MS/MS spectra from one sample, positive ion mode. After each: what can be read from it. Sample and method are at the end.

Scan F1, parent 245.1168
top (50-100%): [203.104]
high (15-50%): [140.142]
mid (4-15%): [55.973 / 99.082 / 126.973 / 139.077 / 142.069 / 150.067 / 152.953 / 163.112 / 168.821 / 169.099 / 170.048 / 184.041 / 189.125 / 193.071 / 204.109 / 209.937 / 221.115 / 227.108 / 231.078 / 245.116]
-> Fragment formulas: 203.104 C13H15O2+, 189.125 C13H17O+, 169.099 C13H13+, 139.077 C8H11O2+. Best ion formula, uncertain: C15H17O3+. Elutes at 3.7 min.

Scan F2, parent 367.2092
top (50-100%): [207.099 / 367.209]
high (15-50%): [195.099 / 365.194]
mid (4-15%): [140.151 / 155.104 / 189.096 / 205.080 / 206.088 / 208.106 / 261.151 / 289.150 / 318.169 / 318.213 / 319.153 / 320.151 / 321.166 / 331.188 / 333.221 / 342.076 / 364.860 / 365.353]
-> Likely formula C18H32O6 ([M+Na]+, ion C18H32NaO6+). A better scan would help confirm this. Elutes at 3.9 min.

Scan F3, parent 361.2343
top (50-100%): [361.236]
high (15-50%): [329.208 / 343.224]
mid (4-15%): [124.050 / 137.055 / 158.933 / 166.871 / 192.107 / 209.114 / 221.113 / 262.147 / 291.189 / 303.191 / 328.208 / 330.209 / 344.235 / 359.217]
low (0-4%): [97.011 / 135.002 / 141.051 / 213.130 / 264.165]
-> Best ion formula, uncertain: C22H33O4+. A better scan would help confirm this. Elutes at 4.3 min.

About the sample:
Sample origin: Cyanobacteria
Acquired on: maXis
Preparation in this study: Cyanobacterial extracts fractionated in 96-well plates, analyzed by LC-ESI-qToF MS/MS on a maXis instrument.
Method: LC-ESI-qToF MS/MS, maXis
Data set: Cyanobacteria
MassIVE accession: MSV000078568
